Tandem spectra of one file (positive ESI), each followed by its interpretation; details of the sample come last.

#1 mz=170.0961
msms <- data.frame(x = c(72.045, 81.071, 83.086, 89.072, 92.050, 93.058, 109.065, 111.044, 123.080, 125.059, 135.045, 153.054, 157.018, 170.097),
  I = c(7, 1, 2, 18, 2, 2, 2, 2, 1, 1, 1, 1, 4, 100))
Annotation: Composition C12H12N+; not identified further. Eluted at 360 s. Collision energy 30.

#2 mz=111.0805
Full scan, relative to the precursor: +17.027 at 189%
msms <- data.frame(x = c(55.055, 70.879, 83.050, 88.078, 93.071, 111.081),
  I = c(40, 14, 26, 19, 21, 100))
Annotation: Tentative composition C7H11O+. Eluted at 357 s. Collision energy 30.
Candidates for C7H10O [M+H]+, with the chance of each: 4-methylhexa-1,4-dien-3-one, C=CC(=O)C(C)=CC: 0.08; 6-methylbicyclo[3.1.0]hexan-3-one, CC1C2CC(=O)CC12: 0.04; hepta-1,4-dien-3-one, C=CC(=O)C=CCC: 0.03; cyclohepta-1,6-dien-1-ol, OC1=CCCCC=C1: 0.03; something else: 0.82
Annotated peaks: 55.055 C4H7+ (loss of C3H4O); 83.050 C5H7O+ (loss of C2H4); 93.071 C7H9+ (loss of H2O); 111.081 precursor

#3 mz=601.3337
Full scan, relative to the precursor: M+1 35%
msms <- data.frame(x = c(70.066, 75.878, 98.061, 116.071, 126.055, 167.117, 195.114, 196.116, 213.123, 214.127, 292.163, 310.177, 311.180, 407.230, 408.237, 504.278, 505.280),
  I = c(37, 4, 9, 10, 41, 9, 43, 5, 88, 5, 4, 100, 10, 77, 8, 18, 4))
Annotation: [M+H]+ of C30H44N6O7; probably O=C(O)C1CCCN1C(=O)C1CCCN1C(=O)C1CCCN1C(=O)C1CCCN1C(=O)C1CCCN1C(=O)C1CCCN1 or a near isomer. Eluted at 359 s. Collision energy 30.
Candidates for C30H44N6O7 [M+H]+, with the chance of each: O=C(O)C1CCCN1C(=O)C1CCCN1C(=O)C1CCCN1C(=O)C1CCCN1C(=O)C1CCCN1C(=O)C1CCCN1: 0.74; something else: 0.26
Annotated peaks: 70.066 C4H8N+; 98.061 C5H8NO+; 116.071 C5H10NO2+; 126.055 C6H8NO2+; 195.114 C10H15N2O2+; 292.163 C10H22N5O5+; 310.177 C15H24N3O4+; 407.230 C20H31N4O5+

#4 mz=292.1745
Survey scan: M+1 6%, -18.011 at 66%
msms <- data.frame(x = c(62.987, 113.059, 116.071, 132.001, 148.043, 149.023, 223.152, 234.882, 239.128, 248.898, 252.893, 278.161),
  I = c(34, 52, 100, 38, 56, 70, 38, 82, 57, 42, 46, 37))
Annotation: Tentative composition C13H26NO6+. A better scan would help confirm this. Eluted at 358 s. Collision energy 30.

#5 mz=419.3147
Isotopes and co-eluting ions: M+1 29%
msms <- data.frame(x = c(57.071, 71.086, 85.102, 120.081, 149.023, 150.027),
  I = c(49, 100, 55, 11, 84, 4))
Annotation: Small ions: 120.081 C8H10N+, 85.102 C6H13+. Eluted at 359 s. Collision energy 30.

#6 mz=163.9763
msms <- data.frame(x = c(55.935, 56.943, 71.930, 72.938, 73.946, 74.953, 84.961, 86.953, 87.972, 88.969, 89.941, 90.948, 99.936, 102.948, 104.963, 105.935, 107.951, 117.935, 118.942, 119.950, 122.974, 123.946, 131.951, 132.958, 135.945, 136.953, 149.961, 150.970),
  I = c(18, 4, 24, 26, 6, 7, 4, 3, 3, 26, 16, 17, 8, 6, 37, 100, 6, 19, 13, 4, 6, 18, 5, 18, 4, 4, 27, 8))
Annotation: Reads as inorganic or metal-containing ion. Eluted at 358 s. Collision energy 30.

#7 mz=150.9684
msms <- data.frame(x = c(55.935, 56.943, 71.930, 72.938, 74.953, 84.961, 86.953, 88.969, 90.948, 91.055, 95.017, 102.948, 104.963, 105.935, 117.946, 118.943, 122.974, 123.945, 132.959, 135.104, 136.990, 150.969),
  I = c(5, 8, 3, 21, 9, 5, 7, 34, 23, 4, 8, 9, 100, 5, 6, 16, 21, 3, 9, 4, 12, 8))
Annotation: Reads as inorganic or metal-containing ion. Eluted at 354 s. Collision energy 30.

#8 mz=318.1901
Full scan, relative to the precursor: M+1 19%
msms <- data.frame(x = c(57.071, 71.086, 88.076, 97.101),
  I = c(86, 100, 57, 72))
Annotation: Tentative composition C15H28NO6+. Eluted at 356 s. Collision energy 30.
Annotated peaks: 57.071 C4H9+; 71.086 C5H11+; 97.101 C7H13+

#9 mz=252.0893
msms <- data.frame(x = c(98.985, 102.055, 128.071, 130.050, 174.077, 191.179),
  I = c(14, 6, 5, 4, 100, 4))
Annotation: Formula candidates: C9H18NO5S+, score 0.69. Top candidate: [M+H]+ of C9H17NO5S. If C9H18NO5S+: fragments: 174.077 C7H12NO4+, 130.050 C5H8NO3+, 128.071 C6H10NO2+, 102.055 C4H8NO2+. Eluted at 360 s. Collision energy 30.

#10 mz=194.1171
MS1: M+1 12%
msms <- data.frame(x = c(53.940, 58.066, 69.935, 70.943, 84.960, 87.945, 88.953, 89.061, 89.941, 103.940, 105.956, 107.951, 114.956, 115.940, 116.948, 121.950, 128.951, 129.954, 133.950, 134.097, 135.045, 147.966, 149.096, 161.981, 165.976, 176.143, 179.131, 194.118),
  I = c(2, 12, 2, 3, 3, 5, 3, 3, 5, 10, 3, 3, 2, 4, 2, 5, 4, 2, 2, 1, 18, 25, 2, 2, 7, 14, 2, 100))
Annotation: Tentative composition C11H16NO2+. A better scan would help confirm this. Eluted at 357 s. Collision energy 30.

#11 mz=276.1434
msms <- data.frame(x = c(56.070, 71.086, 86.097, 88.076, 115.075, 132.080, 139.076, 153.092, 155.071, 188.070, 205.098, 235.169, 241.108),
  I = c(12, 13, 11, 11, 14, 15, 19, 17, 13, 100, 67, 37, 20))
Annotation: Composition C12H22NO6+; not identified further. A better scan would help confirm this. Eluted at 357 s. Collision energy 30.

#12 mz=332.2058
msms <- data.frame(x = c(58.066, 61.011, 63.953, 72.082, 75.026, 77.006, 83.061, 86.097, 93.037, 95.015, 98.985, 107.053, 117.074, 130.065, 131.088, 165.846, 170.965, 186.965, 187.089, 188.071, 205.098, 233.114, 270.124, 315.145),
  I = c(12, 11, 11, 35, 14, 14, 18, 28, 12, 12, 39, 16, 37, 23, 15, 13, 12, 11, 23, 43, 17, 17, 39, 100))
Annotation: Small ions: 86.097 C5H12N+, 83.061 C4H7N2+. Eluted at 356 s. Collision energy 30.

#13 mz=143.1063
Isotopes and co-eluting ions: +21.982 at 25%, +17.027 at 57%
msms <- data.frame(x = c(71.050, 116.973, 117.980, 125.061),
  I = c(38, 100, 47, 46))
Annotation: Composition C8H15O2+; not identified further. Much of the strong signal is not assigned to this ion. Eluted at 359 s. Collision energy 30.

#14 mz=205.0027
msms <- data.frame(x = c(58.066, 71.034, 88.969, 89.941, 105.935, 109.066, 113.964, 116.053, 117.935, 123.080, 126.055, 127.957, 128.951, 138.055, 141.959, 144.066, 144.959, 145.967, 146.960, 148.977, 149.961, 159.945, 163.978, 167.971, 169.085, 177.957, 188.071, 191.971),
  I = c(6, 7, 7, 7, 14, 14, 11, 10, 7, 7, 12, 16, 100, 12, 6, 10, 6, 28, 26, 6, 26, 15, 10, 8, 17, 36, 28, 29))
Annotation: Reads as inorganic or metal-containing ion. Eluted at 355 s. Collision energy 30.

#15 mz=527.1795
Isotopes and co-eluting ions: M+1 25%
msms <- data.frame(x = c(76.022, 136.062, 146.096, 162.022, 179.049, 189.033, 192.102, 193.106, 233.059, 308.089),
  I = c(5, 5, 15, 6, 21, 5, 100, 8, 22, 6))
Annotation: C22H31N4O9S+; most likely C22H30N4O9S as [M+H]+. No structure assigned. Eluted at 358 s. Collision energy 30.
Candidates for C22H30N4O9S [M+H]+, with the chance of each: CC(NC(Cc1ccccc1)C(=O)O)C(=O)NC(CCC(=O)NC(CS)C(=O)NCC(=O)O)C(=O)O (in silico): 0.16; something else: 0.84
Annotated peaks: 76.022 C2H6NS+; 192.102 C11H14NO2+; 233.059 C8H13N2O4S+; 308.089 C13H14N3O6+

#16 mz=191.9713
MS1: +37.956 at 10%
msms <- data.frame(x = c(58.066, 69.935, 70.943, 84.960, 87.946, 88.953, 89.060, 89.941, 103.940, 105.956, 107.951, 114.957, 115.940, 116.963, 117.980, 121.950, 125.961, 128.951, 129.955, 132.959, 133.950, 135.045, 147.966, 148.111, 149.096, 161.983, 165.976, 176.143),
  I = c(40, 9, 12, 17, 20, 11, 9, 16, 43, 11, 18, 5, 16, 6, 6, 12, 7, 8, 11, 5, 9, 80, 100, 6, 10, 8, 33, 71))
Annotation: Reads as inorganic or metal-containing ion. Eluted at 359 s. Collision energy 30.

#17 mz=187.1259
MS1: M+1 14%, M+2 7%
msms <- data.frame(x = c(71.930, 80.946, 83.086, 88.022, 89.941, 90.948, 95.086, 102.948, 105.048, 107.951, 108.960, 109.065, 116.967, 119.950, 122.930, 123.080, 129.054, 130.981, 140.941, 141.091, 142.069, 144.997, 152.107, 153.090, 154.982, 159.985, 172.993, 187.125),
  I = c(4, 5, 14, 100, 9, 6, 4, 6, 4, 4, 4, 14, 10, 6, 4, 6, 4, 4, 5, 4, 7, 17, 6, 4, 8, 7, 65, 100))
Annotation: Small ions: 83.086 C6H11+. Eluted at 359 s. Collision energy 30.

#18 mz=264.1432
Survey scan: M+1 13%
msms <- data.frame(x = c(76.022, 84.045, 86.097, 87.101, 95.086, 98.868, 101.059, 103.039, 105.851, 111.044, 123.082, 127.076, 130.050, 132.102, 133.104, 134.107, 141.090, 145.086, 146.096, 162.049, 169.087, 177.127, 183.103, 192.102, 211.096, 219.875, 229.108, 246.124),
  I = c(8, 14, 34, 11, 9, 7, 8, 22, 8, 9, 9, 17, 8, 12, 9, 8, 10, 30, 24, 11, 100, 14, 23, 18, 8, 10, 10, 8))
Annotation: Tentative composition C11H22NO6+. Eluted at 356 s. Collision energy 30.
Annotated peaks: 95.086 C7H11+; 101.059 C5H9O2+; 103.039 C4H7O3+; 111.044 C6H7O2+; 123.082 C8H11O+; 127.076 C7H11O2+; 145.086 C7H13O3+; 169.087 C9H13O3+ (loss of C2H9NO3); 183.103 C10H15O3+ (loss of CH7NO3); 192.102 C11H14NO2+ (loss of H8O4); 229.108 C11H17O5+ (loss of H2O + NH3)

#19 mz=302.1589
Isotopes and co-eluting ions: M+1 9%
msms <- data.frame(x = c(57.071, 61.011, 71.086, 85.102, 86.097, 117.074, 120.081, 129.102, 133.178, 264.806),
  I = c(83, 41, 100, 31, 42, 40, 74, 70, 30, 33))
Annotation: Tentative composition C14H24NO6+. Eluted at 356 s. Collision energy 30.
Annotated peaks: 57.071 C4H9+; 71.086 C5H11+; 85.102 C6H13+; 86.097 C5H12N+; 120.081 C8H10N+

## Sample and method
Organism or sample type: Homo sapiens
Mass spectrometer: Agilent 6545 QTOF
Sample: extract: 80% methanol; material: breast cancer cells; genotype: control (empty vector); strain: MDA-MB-231; chromatography: Reversed phase; Agilent InfityLab Poroshell 120 SB-C18 (100 x 2.1mm, 2.7um)
Study: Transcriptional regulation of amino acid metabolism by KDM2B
